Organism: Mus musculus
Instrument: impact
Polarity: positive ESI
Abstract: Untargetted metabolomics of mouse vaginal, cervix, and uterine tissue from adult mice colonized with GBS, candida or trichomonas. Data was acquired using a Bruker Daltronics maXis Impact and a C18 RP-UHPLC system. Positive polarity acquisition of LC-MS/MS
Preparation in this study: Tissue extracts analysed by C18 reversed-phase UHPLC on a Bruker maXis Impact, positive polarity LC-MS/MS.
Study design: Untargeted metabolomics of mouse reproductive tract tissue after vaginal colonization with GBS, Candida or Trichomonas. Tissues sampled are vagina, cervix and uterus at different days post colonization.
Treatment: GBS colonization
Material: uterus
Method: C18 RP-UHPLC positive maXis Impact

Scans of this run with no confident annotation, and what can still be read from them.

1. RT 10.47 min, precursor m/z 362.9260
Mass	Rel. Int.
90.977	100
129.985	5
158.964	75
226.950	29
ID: Reads as inorganic or metal-containing ion. Estimated probability 0.80.

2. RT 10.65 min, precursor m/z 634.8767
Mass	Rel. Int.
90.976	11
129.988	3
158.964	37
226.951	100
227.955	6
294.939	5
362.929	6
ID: Reads as inorganic or metal-containing ion. Estimated probability 0.80.

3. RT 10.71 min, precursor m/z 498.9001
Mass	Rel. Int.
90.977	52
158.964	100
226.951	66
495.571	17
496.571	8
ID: Likely salt cluster ion: C7H3O10F6Na6+. Estimated probability 0.96.

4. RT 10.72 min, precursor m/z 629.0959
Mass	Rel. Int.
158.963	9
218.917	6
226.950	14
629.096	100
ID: Reads as inorganic or metal-containing ion. Estimated probability 0.80.

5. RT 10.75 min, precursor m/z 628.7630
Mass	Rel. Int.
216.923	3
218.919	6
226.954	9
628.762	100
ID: Reads as inorganic or metal-containing ion. Estimated probability 0.80.

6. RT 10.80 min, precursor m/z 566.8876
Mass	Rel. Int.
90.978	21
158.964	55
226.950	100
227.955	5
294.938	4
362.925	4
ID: Reads as inorganic or metal-containing ion. Estimated probability 0.80.

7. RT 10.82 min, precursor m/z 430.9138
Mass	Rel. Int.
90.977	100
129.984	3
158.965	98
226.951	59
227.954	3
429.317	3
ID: Likely salt cluster ion: C6H6O12Na7+. Estimated probability 0.84.

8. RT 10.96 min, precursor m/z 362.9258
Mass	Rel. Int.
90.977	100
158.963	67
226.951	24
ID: Reads as inorganic or metal-containing ion. Estimated probability 0.80.

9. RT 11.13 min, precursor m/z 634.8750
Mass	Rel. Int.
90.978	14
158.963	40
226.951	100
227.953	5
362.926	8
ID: Reads as inorganic or metal-containing ion. Estimated probability 0.80.

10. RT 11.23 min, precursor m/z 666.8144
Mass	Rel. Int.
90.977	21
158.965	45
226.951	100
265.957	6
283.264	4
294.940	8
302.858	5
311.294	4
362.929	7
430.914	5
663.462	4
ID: Reads as inorganic or metal-containing ion. Estimated probability 0.80.

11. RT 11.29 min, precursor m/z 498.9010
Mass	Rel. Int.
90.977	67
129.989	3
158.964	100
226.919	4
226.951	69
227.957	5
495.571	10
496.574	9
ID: Likely salt cluster ion: C7H3O10F6Na6+. Estimated probability 0.96.

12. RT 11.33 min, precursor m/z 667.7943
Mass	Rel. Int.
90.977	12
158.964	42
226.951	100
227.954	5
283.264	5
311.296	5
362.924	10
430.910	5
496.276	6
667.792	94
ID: Reads as inorganic or metal-containing ion. Estimated probability 0.80.

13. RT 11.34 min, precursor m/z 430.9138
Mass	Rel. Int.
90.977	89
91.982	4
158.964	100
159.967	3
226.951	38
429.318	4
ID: Likely salt cluster ion: C6H6O12Na7+. Estimated probability 0.84.

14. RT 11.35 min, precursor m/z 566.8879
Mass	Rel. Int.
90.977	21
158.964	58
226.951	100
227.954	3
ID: Reads as inorganic or metal-containing ion. Estimated probability 0.80.

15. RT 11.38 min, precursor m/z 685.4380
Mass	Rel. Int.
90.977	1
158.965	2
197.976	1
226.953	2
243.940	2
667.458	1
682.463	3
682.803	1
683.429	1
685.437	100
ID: The ion is C42H63NaO4P+. This ion alone may not settle the call.

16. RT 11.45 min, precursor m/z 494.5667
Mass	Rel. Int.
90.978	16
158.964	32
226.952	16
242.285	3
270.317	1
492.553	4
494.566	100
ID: Reads as inorganic or metal-containing ion. A better scan would help confirm this. Estimated probability 0.78.

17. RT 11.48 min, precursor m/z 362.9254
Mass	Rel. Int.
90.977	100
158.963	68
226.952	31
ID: Reads as inorganic or metal-containing ion. Estimated probability 0.80.

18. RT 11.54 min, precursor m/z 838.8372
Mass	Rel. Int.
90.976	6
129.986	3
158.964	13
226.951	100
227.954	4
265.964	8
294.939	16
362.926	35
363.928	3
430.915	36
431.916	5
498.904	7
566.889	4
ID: Likely salt cluster ion: C12H8O20F6Na11+. Estimated probability 0.89.

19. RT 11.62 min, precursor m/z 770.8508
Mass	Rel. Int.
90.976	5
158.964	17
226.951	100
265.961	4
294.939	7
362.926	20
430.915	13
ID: Likely salt cluster ion: C11H7O18F6Na10+. A better scan would help confirm this. Estimated probability 0.88.

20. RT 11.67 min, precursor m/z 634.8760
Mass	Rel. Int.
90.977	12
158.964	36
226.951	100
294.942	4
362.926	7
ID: Reads as inorganic or metal-containing ion. Estimated probability 0.80.

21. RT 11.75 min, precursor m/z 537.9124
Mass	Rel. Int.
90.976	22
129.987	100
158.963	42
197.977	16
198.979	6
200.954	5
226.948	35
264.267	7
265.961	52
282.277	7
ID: Reads as inorganic or metal-containing ion. Estimated probability 0.80.

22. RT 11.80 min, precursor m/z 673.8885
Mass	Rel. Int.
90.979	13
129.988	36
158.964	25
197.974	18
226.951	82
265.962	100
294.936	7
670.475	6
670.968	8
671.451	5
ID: Reads as inorganic or metal-containing ion. Estimated probability 0.80.
